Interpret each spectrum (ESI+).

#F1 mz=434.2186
434.219,100[C23H32NO7+ precursor]  258.186,24[C17H24NO+ (loss of C6H8O6)]  259.190,4  201.126,2[C14H17O+]  199.113,2[C14H15O+]
-> [M+H]+ of C23H31NO7; a weak lead is dextrorphan O-glucuronide, CN1CCC23CCCCC2C1Cc1ccc(OC2OC(C(=O)O)C(O)C(O)C2O)cc13 or something close to it. Retention 130 s.
Chance of each structure for C23H31NO7 [M+H]+: dextrorphan O-glucuronide, CN1CCC23CCCCC2C1Cc1ccc(OC2OC(C(=O)O)C(O)C(O)C2O)cc13 (0.68) | C[N+]1(C2OC(C(=O)[O-])C(O)C(O)C2O)CCC23CCCCC2C1Cc1ccc(O)cc13 (in silico) (0.03) | not listed (0.29)

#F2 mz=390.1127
113.998,100  208.042,66[C10H10NO2S+ (loss of C8H10N2O3)]  166.047,17[C3H8N3O5+]  166.032,15[C8H8NOS+]  184.042,14[C8H10NO2S+]  190.048,9[C10H8NO3+]  207.037,7  209.044,6  115.001,6  134.032,5
-> Ion formula C18H20N3O5S+; adduct and structure open. Retention 132 s.

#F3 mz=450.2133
450.213,100[C23H32NO8+ precursor]  274.181,18[C17H24NO2+ (loss of C6H8O6)]  275.185,3  217.122,1[C14H17O2+]  215.106,1[C14H15O2+]  201.124,1[C14H17O+]  433.207,1  199.111,1[C14H15O+]  257.172,1[C14H25O4+ (loss of C9H7NO4)]  200.115,1
-> C23H32NO8+; most likely C23H31NO8 as [M+H]+. No structure assigned. Retention 133 s.
Chance of each structure for C23H31NO8 [M+H]+: C[N+]1([O-])CCC23CCCCC2C1Cc1ccc(OC2OC(C(=O)O)C(O)C(O)C2O)cc13 (in silico) (0.11) | CN1CCC23CCCCC2C1C(O)c1ccc(OC2OC(C(=O)O)C(O)C(O)C2O)cc13 (0.11) | not listed (0.78)

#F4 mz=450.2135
450.214,100[C23H32NO8+ precursor]  274.181,15[C17H24NO2+ (loss of C6H8O6)]  275.183,2  217.124,1[C14H17O2+]  215.105,1[C14H15O2+]  201.126,1[C14H17O+]
-> C23H32NO8+; most likely C23H31NO8 as [M+H]+. No structure assigned. Retention 134 s.
Chance of each structure for C23H31NO8 [M+H]+: C[N+]1([O-])CCC23CCCCC2C1Cc1ccc(OC2OC(C(=O)O)C(O)C(O)C2O)cc13 (in silico) (0.11) | CN1CCC23CCCCC2C1C(O)c1ccc(OC2OC(C(=O)O)C(O)C(O)C2O)cc13 (0.11) | not listed (0.78)

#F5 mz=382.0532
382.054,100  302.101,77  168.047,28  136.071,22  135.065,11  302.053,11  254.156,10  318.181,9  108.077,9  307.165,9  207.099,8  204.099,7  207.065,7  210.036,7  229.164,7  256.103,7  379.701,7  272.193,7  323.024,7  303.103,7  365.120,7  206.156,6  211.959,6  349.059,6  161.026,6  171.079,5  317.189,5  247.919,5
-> Tentative composition C15H16N3O5S2+. Retention 135 s.

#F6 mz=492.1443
492.143,100[C22H26N3O8S+ precursor]  316.111,34[C16H18N3O2S+ (loss of C6H8O6)]  182.064,14  317.113,8  283.129,2  150.092,2[C9H12NO+]  490.130,2  284.138,2[C16H18N3O2+]  151.099,2  135.052,1  183.063,1
-> Tentative composition C22H26N3O8S+. Retention 137 s.
Chance of each structure for C22H25N3O8S [M+H]+: COc1c(C)cnc(CSc2nc3ccc(OC4OC(C(=O)O)C(O)C(O)C4O)cc3[nH]2)c1C (in silico) (0.17) | not listed (0.83)

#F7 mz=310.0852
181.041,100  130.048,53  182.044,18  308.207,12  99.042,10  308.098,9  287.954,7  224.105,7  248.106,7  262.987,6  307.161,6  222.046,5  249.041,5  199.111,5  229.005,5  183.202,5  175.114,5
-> Losses from the precursor: C5H7NO3 to 181.041. Tentative formulas, best first: C13H16N3O4S+ (60% of fragment height). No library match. Retention 138 s.

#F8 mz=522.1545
522.155,100[C23H28N3O9S+ precursor]  346.124,75  346.087,32  182.063,20[C9H12NOS+]  348.105,17  347.125,13  284.142,6  347.090,6  166.080,4  520.141,4  393.153,4[C20H25O8+ (loss of C3H3N3OS)]  135.056,4[C7H7N2O+]  297.091,3
-> C23H28N3O9S+; most likely C23H27N3O9S as [M+H]+. No structure assigned. This scan alone may not settle the call. Retention 139 s.

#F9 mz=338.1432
338.143,100[C17H24NO4S+ precursor]  258.186,53[C17H24NO+ (loss of SO3)]  259.181,12  199.107,6  277.181,4  142.937,4  296.051,3  175.089,3  179.083,3  208.940,3  282.106,3  216.162,3  201.120,3  270.873,3  250.923,2  299.102,2  148.062,2  322.158,2  111.111,2  207.085,2[C12H15OS+ (loss of C5H9NO3)]  263.095,2  281.082,2[C14H17O4S+ (loss of C3H7N)]
-> C17H24NO4S+; most likely C17H23NO4S as [M+H]+. No structure assigned. This scan alone may not settle the call. Retention 145 s.
Chance of each structure for C17H23NO4S [M+H]+: CN1CCC23CCCCC2C1Cc1ccc(OS(=O)(=O)O)cc13 (in silico) (0.13) | not listed (0.87)

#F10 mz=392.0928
149.069,100[C8H9N2O+]  226.018,84  244.030,62  179.027,24  150.071,16  197.067,15  182.048,14[C5H12NO4S+]  164.033,14[C8H6NO3+]  151.075,13  214.080,12  189.084,11  194.067,11[C6H12NO6+ (loss of C11H6N2S)]  118.986,10  120.091,9  134.047,9  310.180,9  374.113,9  183.043,9  227.016,9[C13H7O2S+ (loss of C4H11N3O4)]  154.028,8  148.037,8  198.069,8  264.059,8  180.061,8[C4H10N3O5+]  266.097,8  113.029,7  182.022,7  263.013,7
-> C17H18N3O6S+; most likely C17H17N3O6S as [M+H]+. No structure assigned. Class: Benzimidazoles. Retention 145 s.
Chance of each structure for C17H17N3O6S [M+H]+: COc1ccc2nc(S(=O)Cc3ncc(C(=O)O)c(OC)c3CO)[nH]c2c1 (in silico) (0.06) | COc1ccc2nc(S(=O)Cc3ncc(CO)c(OC)c3C(=O)O)[nH]c2c1 (in silico) (0.05) | COc1ccc2nc(S(=O)Cc3c(C(=O)O)c(OC)c(C)c[n+]3[O-])[nH]c2c1 (in silico) (0.03) | COc1ccc2nc(S(=O)Cc3c(C)c(OC)c(C(=O)O)c[n+]3[O-])[nH]c2c1 (in silico) (0.03) | not listed (0.83)

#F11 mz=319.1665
319.166,100[C17H23N2O4+ precursor]  130.063,27  176.071,22[C10H10NO2+ (loss of C7H13NO2)]  85.024,14  260.096,8  261.098,8  177.073,5  131.066,4  252.900,4  233.003,4  241.140,4[C13H21O4+ (loss of C4H2N2)]  200.164,3  168.076,3  185.045,3  132.078,3  94.024,3  280.052,3
-> Tentatively C[N+](C)(C)CC(CC(=O)[O-])OC(=O)Cc1c[nH]c2ccccc12 (C17H22N2O4, [M+H]+). Retention 148 s.
Chance of each structure for C17H22N2O4 [M+H]+: C[N+](C)(C)CC(CC(=O)[O-])OC(=O)Cc1c[nH]c2ccccc12 (0.58) | not listed (0.42)

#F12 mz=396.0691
396.071,100[C16H18N3O5S2+ precursor]  316.113,74[C16H18N3O2S+ (loss of SO3)]  182.063,63[C9H12NOS+]  317.118,14  150.090,12[C9H12NO+]  337.104,12  283.132,7  135.056,7[C7H7N2O+]  219.062,5  136.074,4[C8H10NO+]  215.015,4  151.101,4  168.095,3  318.102,3
-> C16H18N3O5S2+; most likely C16H17N3O5S2 as [M+H]+. No structure assigned. Retention 149 s.
Chance of each structure for C16H17N3O5S2 [M+H]+: COc1c(C)cnc(CSc2nc3ccc(OS(=O)(=O)O)cc3[nH]2)c1C (in silico) (0.18) | not listed (0.82)

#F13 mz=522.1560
522.152,100[C23H28N3O9S+ precursor]  346.127,33  520.138,16  374.094,16  344.104,14  347.125,7  298.111,7  313.144,6  279.126,4  148.063,4  166.094,4  327.125,4[C16H23O5S+ (loss of C7H5N3O4)]  337.099,4  367.369,4  455.847,4  384.915,3  134.046,3  326.108,3  167.081,3[C8H11N2O2+]  285.089,3  417.012,3  489.168,3  210.130,3[C12H20NS+]  301.018,3[C15H9O5S+]  310.201,3  398.889,3  405.976,3  198.057,3[C9H12NO2S+]
-> Tentative composition C23H28N3O9S+. This scan alone may not settle the call. Retention 150 s.

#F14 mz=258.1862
258.186,100[C17H24NO+ precursor]  201.127,7[C14H17O+ (loss of C3H7N)]  199.111,6[C14H15O+ (loss of C3H9N)]  130.049,3  157.062,2  147.074,1  200.116,1  133.062,1  202.131,1  111.076,1
-> Ion formula C17H24NO+; adduct and structure open. This scan alone may not settle the call. Retention 151 s.

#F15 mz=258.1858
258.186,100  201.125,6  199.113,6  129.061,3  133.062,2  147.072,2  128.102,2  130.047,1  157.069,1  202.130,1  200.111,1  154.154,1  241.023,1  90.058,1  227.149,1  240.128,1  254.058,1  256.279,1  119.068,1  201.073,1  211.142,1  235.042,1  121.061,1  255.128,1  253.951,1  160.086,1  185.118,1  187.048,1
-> Ion formula C17H24NO+; adduct and structure open. Retention 153 s.

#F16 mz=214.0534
214.054,100[C9H12NO3S+ precursor]  196.042,37[C9H10NO2S+ (loss of H2O)]  197.048,12  128.988,9  166.091,7  164.017,7[C8H6NOS+ (loss of CH6O2)]  168.984,5  136.119,4  155.072,4  181.022,4  195.093,3  125.989,3
-> C9H12NO3S+; most likely C9H11NO3S as [M+H]+. No structure assigned. This scan alone may not settle the call. Retention 155 s.
Chance of each structure for C9H11NO3S [M+H]+: COc1cc2c(cc1OC)S(=O)CN2 (in silico) (0.17) | not listed (0.83)

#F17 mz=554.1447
228.032,100  554.144,94[C23H28N3O11S+ precursor]  149.068,45  360.104,38  404.069,37  378.113,33  296.140,19  357.103,18  229.037,12  181.069,12[C6H13O6+]  150.070,11  198.077,11  379.123,10  552.113,9  252.122,7[C13H18NO4+]  358.082,7  230.026,7  179.024,6  297.148,6  405.069,6[C21H13N2O7+ (loss of C2H15NO4S)]  491.208,6  362.098,6  212.043,6[C11H6N3O2+]  358.119,6  181.046,5[C4H9N2O6+]  406.019,5  490.176,5[C23H28N3O9+ (loss of O2S)]  374.111,5
-> Tentative composition C23H28N3O11S+. Retention 158 s.

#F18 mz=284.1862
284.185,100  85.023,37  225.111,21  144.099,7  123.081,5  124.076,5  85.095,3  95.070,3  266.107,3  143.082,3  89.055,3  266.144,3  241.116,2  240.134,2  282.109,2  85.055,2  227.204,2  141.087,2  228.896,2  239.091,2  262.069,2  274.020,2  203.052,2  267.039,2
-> Tentative composition C15H26NO4+. This scan alone may not settle the call. Retention 158 s.

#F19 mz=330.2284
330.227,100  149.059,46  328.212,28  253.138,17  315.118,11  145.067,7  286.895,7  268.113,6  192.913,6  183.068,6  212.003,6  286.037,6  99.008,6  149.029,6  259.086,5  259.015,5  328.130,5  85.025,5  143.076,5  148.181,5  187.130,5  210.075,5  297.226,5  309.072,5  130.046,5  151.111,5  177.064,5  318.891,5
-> Tentative composition C17H32NO5+. This scan alone may not settle the call. Retention 158 s.

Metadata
Organism: Homo sapiens
MS platform: maXis
Study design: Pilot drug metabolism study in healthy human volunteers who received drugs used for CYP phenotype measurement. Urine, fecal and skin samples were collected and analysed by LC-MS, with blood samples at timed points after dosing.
Material: urine
Clinical group: healthy
Title: DrugMetabolism
Keywords: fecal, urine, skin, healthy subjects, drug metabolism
